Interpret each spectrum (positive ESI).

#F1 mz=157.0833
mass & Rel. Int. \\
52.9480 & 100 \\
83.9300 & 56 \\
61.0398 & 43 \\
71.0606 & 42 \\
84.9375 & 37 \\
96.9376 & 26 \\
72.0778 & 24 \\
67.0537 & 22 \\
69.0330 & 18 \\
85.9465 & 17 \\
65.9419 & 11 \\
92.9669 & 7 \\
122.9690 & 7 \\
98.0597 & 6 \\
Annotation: Unknown.

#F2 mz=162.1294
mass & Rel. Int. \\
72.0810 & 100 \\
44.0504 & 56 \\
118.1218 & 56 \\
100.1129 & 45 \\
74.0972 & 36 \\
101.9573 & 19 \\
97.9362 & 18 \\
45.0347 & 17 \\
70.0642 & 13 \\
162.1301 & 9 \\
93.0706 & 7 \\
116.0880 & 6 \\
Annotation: Low-mass fragments fit 93.0706 C7H9+, 72.0810 C4H10N+, 44.0504 C2H6N+.

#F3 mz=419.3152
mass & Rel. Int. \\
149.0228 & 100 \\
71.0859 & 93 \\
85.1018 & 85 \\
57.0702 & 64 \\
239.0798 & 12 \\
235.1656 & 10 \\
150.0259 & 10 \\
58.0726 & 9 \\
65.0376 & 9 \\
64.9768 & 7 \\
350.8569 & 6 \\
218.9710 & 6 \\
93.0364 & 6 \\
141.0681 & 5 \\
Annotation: Ranked ion formulas (unconfirmed): C26H43O4+ (score 0.77, explains 52%). The first would be C26H42O4 as [M+H]+. Assuming C26H43O4+: peaks explained: 149.0228 C8H5O3+, 85.1018 C6H13+, 71.0859 C5H11+, 65.0376 C5H5+, 57.0702 C4H9+.

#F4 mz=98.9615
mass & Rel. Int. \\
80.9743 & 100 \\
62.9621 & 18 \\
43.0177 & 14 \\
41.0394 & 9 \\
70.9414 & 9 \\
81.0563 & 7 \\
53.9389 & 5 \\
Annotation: Likely inorganic or metal-containing ion.

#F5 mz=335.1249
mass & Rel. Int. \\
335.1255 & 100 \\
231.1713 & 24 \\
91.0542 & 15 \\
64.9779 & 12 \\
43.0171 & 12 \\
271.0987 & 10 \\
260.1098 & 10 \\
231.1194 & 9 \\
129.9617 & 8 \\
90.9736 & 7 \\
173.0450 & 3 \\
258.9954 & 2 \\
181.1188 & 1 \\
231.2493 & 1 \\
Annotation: Low-mass fragments fit 91.0542 C7H7+, 43.0171 C2H3O+.

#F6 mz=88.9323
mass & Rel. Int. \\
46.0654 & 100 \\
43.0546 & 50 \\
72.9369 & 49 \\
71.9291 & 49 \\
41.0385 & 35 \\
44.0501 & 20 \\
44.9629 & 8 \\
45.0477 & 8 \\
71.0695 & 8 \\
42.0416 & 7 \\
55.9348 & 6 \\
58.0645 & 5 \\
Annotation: Reads as iron adduct ion (FeHO2+).

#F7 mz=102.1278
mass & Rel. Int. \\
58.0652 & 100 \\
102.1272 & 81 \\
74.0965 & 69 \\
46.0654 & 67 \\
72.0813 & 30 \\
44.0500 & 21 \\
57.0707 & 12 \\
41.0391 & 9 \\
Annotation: [M+H]+ of C6H15N, probably Triethylamine, CCN(CC)CC.
Possible structures for C6H15N [M+H]+ (probability): Triethylamine, CCN(CC)CC, p=0.80 | something else, p=0.20
Assigned peaks: 102.1272: C6H16N+ precursor | 74.0965: C4H12N+ (loss of C2H4) | 72.0813: C4H10N+ (loss of C2H6) | 58.0652: C3H8N+ (loss of C3H8) | 57.0707: C4H9+ (loss of C2H7N) | 46.0654: C2H8N+ (loss of C4H8) | 44.0500: C2H6N+ (loss of C4H10) | 41.0391: C3H5+ (loss of C3H11N)

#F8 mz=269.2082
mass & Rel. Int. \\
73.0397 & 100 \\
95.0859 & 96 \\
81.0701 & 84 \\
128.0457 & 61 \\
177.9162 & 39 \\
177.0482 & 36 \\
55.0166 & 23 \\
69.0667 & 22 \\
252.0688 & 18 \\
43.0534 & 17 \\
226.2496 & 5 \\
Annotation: Low-mass fragments fit 43.0534 C3H7+.

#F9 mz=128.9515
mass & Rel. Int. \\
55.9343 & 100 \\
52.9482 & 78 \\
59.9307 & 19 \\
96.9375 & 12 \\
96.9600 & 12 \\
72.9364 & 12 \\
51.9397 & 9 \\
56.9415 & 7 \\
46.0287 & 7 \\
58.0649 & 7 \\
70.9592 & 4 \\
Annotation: Likely inorganic or metal-containing ion.

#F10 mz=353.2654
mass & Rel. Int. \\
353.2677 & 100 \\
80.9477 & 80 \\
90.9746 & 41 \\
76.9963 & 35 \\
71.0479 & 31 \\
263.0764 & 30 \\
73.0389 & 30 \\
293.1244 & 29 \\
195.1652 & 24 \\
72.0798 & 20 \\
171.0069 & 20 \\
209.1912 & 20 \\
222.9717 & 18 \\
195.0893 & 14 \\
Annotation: Low-mass fragments fit 73.0389 C2H5N2O+, 72.0798 C4H10N+.

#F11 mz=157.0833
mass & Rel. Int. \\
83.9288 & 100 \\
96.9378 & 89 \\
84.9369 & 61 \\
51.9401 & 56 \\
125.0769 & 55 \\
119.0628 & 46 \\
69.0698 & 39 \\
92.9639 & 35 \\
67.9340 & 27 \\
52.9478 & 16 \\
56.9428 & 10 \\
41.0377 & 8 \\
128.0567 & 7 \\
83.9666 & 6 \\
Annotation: Low-mass fragments fit 41.0377 C3H5+.

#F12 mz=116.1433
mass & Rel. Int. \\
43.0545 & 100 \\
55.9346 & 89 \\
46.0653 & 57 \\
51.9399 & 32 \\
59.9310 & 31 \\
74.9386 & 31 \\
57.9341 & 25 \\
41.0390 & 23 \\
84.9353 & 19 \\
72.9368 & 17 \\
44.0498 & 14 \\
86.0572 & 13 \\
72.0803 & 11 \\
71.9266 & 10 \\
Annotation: C7H18N+; most likely C7H17N as [M+H]+. No structure assigned. Some main peaks are unassigned, so the spectrum may be mixed.

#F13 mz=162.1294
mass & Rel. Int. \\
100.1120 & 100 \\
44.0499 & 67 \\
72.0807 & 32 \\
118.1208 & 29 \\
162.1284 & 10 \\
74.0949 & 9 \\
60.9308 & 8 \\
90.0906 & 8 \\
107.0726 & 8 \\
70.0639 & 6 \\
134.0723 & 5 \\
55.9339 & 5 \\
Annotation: Low-mass fragments fit 100.1120 C6H14N+, 72.0807 C4H10N+, 44.0499 C2H6N+.

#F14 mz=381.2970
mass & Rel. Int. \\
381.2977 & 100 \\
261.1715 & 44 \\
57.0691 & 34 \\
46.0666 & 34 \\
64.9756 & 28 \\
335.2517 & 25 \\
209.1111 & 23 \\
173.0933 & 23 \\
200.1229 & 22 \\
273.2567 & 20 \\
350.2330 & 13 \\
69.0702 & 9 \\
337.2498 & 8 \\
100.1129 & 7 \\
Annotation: Low-mass fragments fit 69.0702 C5H9+, 57.0691 C4H9+.

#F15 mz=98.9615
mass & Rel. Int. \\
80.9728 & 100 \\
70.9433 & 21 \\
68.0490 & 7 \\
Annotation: Likely inorganic or metal-containing ion.

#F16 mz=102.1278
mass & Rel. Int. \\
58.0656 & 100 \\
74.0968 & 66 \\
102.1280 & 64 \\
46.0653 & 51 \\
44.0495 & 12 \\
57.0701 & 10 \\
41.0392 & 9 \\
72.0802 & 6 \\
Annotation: [M+H]+ of C6H15N, probably Triethylamine, CCN(CC)CC.
Possible structures for C6H15N [M+H]+ (probability): Triethylamine, CCN(CC)CC, p=0.80 | something else, p=0.20
Assigned peaks: 102.1280: C6H16N+ precursor | 74.0968: C4H12N+ (loss of C2H4) | 72.0802: C4H10N+ (loss of C2H6) | 58.0656: C3H8N+ (loss of C3H8) | 57.0701: C4H9+ (loss of C2H7N) | 46.0653: C2H8N+ (loss of C4H8) | 44.0495: C2H6N+ (loss of C4H10) | 41.0392: C3H5+ (loss of C3H11N)

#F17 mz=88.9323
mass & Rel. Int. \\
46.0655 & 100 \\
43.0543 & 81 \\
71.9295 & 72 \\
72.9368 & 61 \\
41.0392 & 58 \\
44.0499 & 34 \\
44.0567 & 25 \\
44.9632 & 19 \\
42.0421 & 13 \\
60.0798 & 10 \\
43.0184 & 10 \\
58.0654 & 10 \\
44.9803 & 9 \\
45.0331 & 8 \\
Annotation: Reads as iron adduct ion (FeHO2+).

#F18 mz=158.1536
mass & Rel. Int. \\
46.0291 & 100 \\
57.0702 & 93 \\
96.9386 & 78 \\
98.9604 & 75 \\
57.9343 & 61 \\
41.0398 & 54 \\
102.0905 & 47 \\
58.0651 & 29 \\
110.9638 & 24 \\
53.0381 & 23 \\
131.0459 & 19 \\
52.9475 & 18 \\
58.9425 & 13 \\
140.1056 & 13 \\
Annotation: C9H20NO+; most likely C9H19NO as [M+H]+. No structure assigned.

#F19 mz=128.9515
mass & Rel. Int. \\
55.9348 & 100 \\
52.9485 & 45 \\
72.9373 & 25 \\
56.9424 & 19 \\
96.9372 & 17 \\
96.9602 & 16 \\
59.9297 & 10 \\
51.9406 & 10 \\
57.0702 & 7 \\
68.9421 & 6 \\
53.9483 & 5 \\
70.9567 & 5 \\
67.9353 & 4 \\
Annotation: Likely inorganic or metal-containing ion.

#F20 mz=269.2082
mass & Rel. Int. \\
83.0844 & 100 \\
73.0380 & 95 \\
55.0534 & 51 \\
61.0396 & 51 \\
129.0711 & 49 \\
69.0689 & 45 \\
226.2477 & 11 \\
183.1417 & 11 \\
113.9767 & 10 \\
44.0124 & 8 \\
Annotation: Low-mass fragments fit 83.0844 C6H11+, 69.0689 C5H9+, 55.0534 C4H7+.

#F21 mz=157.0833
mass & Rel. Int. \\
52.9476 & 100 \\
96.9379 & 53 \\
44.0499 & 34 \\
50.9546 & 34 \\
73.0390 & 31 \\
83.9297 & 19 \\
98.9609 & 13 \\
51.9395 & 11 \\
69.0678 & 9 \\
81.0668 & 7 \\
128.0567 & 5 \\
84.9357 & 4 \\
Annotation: Likely inorganic or metal-containing ion.

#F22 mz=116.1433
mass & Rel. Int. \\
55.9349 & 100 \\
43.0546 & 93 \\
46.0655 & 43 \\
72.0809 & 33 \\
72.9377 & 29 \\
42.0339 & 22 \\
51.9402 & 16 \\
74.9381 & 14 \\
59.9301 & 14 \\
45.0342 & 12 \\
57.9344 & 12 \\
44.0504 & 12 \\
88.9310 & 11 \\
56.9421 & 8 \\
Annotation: C7H18N+; most likely C7H17N as [M+H]+. No structure assigned. Some main peaks are unassigned, so the spectrum may be mixed.

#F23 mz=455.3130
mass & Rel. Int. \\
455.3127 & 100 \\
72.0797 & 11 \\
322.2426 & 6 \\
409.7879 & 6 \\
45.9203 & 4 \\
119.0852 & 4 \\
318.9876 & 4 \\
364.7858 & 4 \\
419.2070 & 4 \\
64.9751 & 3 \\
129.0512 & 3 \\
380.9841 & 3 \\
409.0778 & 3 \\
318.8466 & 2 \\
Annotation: Low-mass fragments fit 119.0852 C9H11+, 72.0797 C4H10N+.

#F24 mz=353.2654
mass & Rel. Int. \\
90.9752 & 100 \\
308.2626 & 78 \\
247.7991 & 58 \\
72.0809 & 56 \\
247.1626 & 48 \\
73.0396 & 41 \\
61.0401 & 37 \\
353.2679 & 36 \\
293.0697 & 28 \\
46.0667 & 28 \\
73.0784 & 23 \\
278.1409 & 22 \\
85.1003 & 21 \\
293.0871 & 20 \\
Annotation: Low-mass fragments fit 85.1003 C6H13+, 73.0396 C2H5N2O+, 72.0809 C4H10N+.

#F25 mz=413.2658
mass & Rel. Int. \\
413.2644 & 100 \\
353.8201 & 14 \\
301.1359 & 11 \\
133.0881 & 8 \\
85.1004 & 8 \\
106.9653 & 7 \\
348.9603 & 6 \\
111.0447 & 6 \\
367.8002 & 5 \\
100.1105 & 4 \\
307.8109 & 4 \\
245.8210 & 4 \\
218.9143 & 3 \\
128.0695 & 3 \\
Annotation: Low-mass fragments fit 111.0447 C6H7O2+, 85.1004 C6H13+.

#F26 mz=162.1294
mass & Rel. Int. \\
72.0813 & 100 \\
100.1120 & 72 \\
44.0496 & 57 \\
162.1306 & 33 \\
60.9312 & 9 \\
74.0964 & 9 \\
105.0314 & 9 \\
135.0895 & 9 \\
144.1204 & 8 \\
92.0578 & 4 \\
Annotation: Low-mass fragments fit 100.1120 C6H14N+, 74.0964 C4H12N+, 44.0496 C2H6N+.

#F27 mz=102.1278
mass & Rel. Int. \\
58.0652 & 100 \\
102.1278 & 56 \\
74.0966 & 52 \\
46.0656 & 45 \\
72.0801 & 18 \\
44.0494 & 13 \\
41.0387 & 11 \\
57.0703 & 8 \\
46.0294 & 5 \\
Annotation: [M+H]+ of C6H15N, probably Triethylamine, CCN(CC)CC.
Possible structures for C6H15N [M+H]+ (probability): Triethylamine, CCN(CC)CC, p=0.80 | something else, p=0.20
Assigned peaks: 102.1278: C6H16N+ precursor | 74.0966: C4H12N+ (loss of C2H4) | 72.0801: C4H10N+ (loss of C2H6) | 58.0652: C3H8N+ (loss of C3H8) | 57.0703: C4H9+ (loss of C2H7N) | 46.0656: C2H8N+ (loss of C4H8) | 44.0494: C2H6N+ (loss of C4H10) | 41.0387: C3H5+ (loss of C3H11N)

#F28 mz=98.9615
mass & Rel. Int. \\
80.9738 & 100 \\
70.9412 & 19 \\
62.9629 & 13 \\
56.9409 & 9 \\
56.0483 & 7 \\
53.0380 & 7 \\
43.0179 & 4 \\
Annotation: Likely inorganic or metal-containing ion.

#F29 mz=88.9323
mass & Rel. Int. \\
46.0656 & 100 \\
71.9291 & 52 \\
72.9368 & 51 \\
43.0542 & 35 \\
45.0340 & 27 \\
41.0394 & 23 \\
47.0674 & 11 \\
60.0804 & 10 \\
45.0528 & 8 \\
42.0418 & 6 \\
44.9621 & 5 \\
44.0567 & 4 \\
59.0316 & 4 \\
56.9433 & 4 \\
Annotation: Reads as iron adduct ion (FeHO2+).

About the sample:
Organism: Homo sapiens
MS platform: 6545 Q-TOF LC/MS
Study: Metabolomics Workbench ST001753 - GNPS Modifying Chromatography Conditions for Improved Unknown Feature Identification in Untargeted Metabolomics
